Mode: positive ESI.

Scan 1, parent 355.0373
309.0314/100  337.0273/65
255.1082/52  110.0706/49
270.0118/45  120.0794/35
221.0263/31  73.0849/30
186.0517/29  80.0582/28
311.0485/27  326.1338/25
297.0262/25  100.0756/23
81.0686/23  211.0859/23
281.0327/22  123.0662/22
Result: Tentative composition C17H11N2O5S+.

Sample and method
Sample origin: Homo sapiens
MS platform: 6545 Q-TOF LC/MS
Study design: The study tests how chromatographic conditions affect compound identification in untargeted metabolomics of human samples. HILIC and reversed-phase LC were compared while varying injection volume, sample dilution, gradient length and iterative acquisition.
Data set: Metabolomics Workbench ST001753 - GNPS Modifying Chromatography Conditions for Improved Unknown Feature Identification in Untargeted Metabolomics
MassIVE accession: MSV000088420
